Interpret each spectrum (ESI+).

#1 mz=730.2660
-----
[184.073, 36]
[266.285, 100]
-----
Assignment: Ranked ion formulas (unconfirmed): C27H50NNaO18P+ 0.19. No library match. Observed at 53.9 min.

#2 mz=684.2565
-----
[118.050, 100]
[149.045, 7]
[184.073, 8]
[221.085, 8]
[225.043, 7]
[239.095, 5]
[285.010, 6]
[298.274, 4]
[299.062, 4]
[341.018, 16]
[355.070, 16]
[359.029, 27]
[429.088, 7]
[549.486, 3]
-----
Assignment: Likely siloxane background ion. Observed at 51.7 min.

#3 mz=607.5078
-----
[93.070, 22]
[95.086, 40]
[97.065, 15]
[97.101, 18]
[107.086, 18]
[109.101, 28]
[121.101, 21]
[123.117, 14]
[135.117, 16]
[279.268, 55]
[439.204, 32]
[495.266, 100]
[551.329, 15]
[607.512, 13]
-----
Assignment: Low-mass fragments fit 135.117 C10H15+, 121.101 C9H13+, 109.101 C8H13+, 107.086 C8H11+, 97.101 C7H13+, 97.065 C6H9O+, 95.086 C7H11+, 93.070 C7H9+. No formula scored well. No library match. Observed at 53.7 min.

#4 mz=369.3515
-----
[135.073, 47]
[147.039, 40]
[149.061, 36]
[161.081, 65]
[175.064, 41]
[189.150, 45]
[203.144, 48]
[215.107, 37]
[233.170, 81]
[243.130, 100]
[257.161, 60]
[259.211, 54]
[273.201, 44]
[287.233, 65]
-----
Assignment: The ion is C27H45+. This scan alone may not settle the call. Much of the strong signal is not assigned to this ion. Observed at 50.0 min.

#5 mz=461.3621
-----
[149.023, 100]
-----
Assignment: Tentative composition C29H49O4+. Observed at 49.7 min.
Ranked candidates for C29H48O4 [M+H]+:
1-O-decyl 2-O-undecyl benzene-1,2-dicarboxylate, CCCCCCCCCCCOC(=O)c1ccccc1C(=O)OCCCCCCCCCC 0.16
1-O-decyl 2-O-(9-methyldecyl) benzene-1,2-dicarboxylate, CCCCCCCCCCOC(=O)c1ccccc1C(=O)OCCCCCCCCC(C)C 0.05
1-O-hexadecyl 2-O-(3-methylbutyl) benzene-1,2-dicarboxylate, CCCCCCCCCCCCCCCCOC(=O)c1ccccc1C(=O)OCCC(C)C 0.04
CCCCCCCCCCCCCCOC(=O)c1ccccc1C(=O)OC(C)CCC(C)C 0.03
2-O-(8-methylnonyl) 1-O-undecyl benzene-1,2-dicarboxylate, CCCCCCCCCCCOC(=O)c1ccccc1C(=O)OCCCCCCCC(C)C 0.03
something else 0.69

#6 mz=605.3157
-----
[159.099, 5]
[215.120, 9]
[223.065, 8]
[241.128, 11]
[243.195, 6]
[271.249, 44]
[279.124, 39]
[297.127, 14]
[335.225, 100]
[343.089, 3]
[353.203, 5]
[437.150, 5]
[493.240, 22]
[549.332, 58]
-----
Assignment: The ion is C33H51O6P2+. This scan alone may not settle the call. Observed at 56.2 min.

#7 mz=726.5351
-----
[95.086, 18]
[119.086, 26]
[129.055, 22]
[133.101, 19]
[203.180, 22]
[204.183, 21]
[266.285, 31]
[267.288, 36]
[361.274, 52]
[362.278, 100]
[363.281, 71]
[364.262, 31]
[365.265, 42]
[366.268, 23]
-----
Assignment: Low-mass fragments fit 133.101 C10H13+, 129.055 C6H9O3+, 119.086 C9H11+, 95.086 C7H11+. No formula scored well. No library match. Observed at 54.3 min.

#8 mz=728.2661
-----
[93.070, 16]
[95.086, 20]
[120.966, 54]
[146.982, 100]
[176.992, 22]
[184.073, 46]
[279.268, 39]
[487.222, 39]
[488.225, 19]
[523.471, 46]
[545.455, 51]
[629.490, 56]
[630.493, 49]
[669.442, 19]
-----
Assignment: Low-mass fragments fit 95.086 C7H11+, 93.070 C7H9+. No formula scored well. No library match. Observed at 53.8 min.

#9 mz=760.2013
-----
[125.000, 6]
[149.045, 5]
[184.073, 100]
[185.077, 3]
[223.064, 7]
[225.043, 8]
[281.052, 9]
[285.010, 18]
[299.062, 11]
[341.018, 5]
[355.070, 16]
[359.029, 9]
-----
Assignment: Likely siloxane background ion. This scan alone may not settle the call. Observed at 51.5 min.

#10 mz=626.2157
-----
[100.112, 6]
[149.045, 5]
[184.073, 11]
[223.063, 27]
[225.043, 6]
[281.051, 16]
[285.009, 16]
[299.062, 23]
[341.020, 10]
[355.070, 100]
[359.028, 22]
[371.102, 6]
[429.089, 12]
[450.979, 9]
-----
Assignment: Low-mass fragments fit 100.112 C6H14N+. No formula scored well. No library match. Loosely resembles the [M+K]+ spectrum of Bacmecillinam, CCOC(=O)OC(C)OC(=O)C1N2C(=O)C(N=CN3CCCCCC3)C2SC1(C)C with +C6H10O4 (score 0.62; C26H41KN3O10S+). Observed at 49.4 min.

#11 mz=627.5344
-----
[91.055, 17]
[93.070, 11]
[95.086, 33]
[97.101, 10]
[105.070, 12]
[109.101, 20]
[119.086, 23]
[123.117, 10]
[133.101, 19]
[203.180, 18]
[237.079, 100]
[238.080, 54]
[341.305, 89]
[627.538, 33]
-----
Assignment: Main product ions: 341.305 C21H41O3+, 203.180 C15H23+, 133.101 C10H13+, 119.086 C9H11+, 109.101 C8H13+, 95.086 C7H11+. Tentative composition C41H71O4+. Observed at 50.3 min.

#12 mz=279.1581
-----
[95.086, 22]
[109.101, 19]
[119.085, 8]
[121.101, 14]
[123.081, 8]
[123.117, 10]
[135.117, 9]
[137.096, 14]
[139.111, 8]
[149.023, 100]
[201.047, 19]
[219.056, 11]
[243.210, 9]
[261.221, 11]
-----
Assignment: Main product ions: 149.023 C8H5O3+, 137.096 C9H13O+, 123.117 C9H15+, 121.101 C9H13+, 109.101 C8H13+, 95.086 C7H11+. Likely formula C16H22O4 ([M+H]+, ion C16H23O4+). Likely class: Benzene and substituted derivatives. Observed at 55.9 min.
Ranked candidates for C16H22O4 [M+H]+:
Diisobutyl phthalate, CC(C)COC(=O)c1ccccc1C(=O)OCC(C)C 0.24
Dibutyl phthalate, CCCCOC(=O)c1ccccc1C(=O)OCCCC 0.08
Di-tert-butyl phthalate, CC(C)(C)OC(=O)c1ccccc1C(=O)OC(C)(C)C 0.04
Octyl hydrogen phthalate, CCCCCCCCOC(=O)c1ccccc1C(=O)O 0.03
MEHP, CCCCC(CC)COC(=O)c1ccccc1C(=O)O 0.03
something else 0.58

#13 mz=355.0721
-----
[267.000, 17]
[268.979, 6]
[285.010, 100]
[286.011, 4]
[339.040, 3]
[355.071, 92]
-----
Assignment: Likely siloxane background ion. Observed at 55.6 min.

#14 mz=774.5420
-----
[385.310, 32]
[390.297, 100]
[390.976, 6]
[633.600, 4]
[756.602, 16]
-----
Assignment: The ion is C45H77NO7P+. This scan alone may not settle the call. Observed at 53.9 min.

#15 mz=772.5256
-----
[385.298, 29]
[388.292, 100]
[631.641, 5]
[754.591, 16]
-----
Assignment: The ion is C45H75NO7P+. This scan alone may not settle the call. Observed at 51.3 min.

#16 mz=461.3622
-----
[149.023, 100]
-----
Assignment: Tentative composition C29H49O4+. Likely class: Benzene and substituted derivatives. Observed at 51.8 min.
Ranked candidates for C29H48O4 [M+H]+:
1-O-decyl 2-O-undecyl benzene-1,2-dicarboxylate, CCCCCCCCCCCOC(=O)c1ccccc1C(=O)OCCCCCCCCCC 0.22
1-O-decyl 2-O-(9-methyldecyl) benzene-1,2-dicarboxylate, CCCCCCCCCCOC(=O)c1ccccc1C(=O)OCCCCCCCCC(C)C 0.06
2-O-heptan-2-yl 1-O-tetradecyl benzene-1,2-dicarboxylate, CCCCCCCCCCCCCCOC(=O)c1ccccc1C(=O)OC(C)CCCCC 0.04
1-O-hexadecyl 2-O-(3-methylbutyl) benzene-1,2-dicarboxylate, CCCCCCCCCCCCCCCCOC(=O)c1ccccc1C(=O)OCCC(C)C 0.04
1-O-octyl 2-O-tridecyl benzene-1,2-dicarboxylate, CCCCCCCCCCCCCOC(=O)c1ccccc1C(=O)OCCCCCCCC 0.03
something else 0.61

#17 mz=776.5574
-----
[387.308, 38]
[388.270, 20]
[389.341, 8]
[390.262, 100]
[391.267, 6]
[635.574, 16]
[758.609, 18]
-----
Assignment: The ion is C45H79NO7P+. This scan alone may not settle the call. Observed at 55.2 min.

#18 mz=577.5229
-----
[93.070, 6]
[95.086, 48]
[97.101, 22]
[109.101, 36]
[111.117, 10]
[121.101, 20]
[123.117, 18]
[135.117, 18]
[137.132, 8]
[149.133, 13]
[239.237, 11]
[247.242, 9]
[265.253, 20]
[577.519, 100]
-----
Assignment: Low-mass fragments fit 149.133 C11H17+, 135.117 C10H15+, 123.117 C9H15+, 121.101 C9H13+, 111.117 C8H15+, 109.101 C8H13+, 97.101 C7H13+, 95.086 C7H11+. No formula scored well. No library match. Observed at 50.9 min.

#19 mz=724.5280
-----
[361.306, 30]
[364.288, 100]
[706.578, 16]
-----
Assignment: The ion is C41H75NO7P+. Likely class: Glycerophospholipids. This scan alone may not settle the call. Observed at 55.2 min.

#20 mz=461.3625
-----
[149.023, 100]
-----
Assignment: Tentative composition C29H49O4+. Likely class: Benzene and substituted derivatives. Observed at 53.3 min.
Ranked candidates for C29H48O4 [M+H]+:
1-O-decyl 2-O-undecyl benzene-1,2-dicarboxylate, CCCCCCCCCCCOC(=O)c1ccccc1C(=O)OCCCCCCCCCC 0.22
1-O-decyl 2-O-(9-methyldecyl) benzene-1,2-dicarboxylate, CCCCCCCCCCOC(=O)c1ccccc1C(=O)OCCCCCCCCC(C)C 0.06
2-O-(8-methylnonyl) 1-O-undecyl benzene-1,2-dicarboxylate, CCCCCCCCCCCOC(=O)c1ccccc1C(=O)OCCCCCCCC(C)C 0.04
CCCCCCCCCCCCCCOC(=O)c1ccccc1C(=O)OC(C)CCC(C)C 0.04
1-O-butyl 2-O-heptadecyl benzene-1,2-dicarboxylate, CCCCCCCCCCCCCCCCCOC(=O)c1ccccc1C(=O)OCCCC 0.03
something else 0.61

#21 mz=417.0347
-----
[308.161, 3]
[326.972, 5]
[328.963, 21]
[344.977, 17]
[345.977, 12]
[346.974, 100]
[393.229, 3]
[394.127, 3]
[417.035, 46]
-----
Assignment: Likely inorganic or metal-containing ion. Observed at 54.2 min.

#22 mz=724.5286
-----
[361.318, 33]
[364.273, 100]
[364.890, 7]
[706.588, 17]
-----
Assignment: The ion is C41H75NO7P+. Likely class: Glycerophospholipids. This scan alone may not settle the call. Observed at 54.2 min.

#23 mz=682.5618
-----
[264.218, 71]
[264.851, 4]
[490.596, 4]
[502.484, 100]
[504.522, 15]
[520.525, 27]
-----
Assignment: Likely the lipid HexCer 34:1;O2 (C40H77NO8, [M+H-H2O]+). This scan alone may not settle the call. Observed at 51.1 min.

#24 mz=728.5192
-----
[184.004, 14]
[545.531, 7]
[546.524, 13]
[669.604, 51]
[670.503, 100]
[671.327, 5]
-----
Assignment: The ion is C38H76NNaO8P+. This scan alone may not settle the call. Much of the strong signal is not assigned to this ion. Observed at 50.9 min.

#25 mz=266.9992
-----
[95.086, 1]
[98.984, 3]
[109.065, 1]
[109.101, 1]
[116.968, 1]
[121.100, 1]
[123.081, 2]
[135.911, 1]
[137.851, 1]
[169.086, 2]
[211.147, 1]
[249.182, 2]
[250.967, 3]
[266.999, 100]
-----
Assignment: No formula scored well. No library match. Observed at 48.8 min.

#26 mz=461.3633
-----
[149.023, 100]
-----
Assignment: Tentative composition C29H49O4+. Observed at 54.3 min.
Ranked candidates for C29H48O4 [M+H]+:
1-O-decyl 2-O-undecyl benzene-1,2-dicarboxylate, CCCCCCCCCCCOC(=O)c1ccccc1C(=O)OCCCCCCCCCC 0.16
1-O-decyl 2-O-(9-methyldecyl) benzene-1,2-dicarboxylate, CCCCCCCCCCOC(=O)c1ccccc1C(=O)OCCCCCCCCC(C)C 0.05
1-O-hexadecyl 2-O-(3-methylbutyl) benzene-1,2-dicarboxylate, CCCCCCCCCCCCCCCCOC(=O)c1ccccc1C(=O)OCCC(C)C 0.04
CCCCCCCCCCCCCCOC(=O)c1ccccc1C(=O)OC(C)CCC(C)C 0.03
something else 0.72

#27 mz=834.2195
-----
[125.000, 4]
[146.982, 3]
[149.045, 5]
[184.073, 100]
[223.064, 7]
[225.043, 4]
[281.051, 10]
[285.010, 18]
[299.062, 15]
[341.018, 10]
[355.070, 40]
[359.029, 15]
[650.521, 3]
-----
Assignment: Likely siloxane background ion. Observed at 55.0 min.

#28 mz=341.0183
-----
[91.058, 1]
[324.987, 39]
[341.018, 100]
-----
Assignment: Ranked ion formulas (unconfirmed): C14H14ClN2O2S2+ 0.13. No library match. Observed at 54.3 min.

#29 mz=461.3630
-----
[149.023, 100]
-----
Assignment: Tentative composition C29H49O4+. Observed at 50.7 min.
Ranked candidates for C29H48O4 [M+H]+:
1-O-decyl 2-O-undecyl benzene-1,2-dicarboxylate, CCCCCCCCCCCOC(=O)c1ccccc1C(=O)OCCCCCCCCCC 0.21
1-O-decyl 2-O-(9-methyldecyl) benzene-1,2-dicarboxylate, CCCCCCCCCCOC(=O)c1ccccc1C(=O)OCCCCCCCCC(C)C 0.05
CCCCCCCCCCCCCCOC(=O)c1ccccc1C(=O)OC(C)CCC(C)C 0.04
2-O-(8-methylnonyl) 1-O-undecyl benzene-1,2-dicarboxylate, CCCCCCCCCCCOC(=O)c1ccccc1C(=O)OCCCCCCCC(C)C 0.03
something else 0.67

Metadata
Sample origin: Mus musculus
Acquired on: LTQ Orbitrap Velos Pro
Sample metadata: material: lung; treatment: mock inoculation (PBS); method: lipidomics LC-MS/MS positive mode, LTQ Orbitrap Velos Pro; time: 7 days
Title: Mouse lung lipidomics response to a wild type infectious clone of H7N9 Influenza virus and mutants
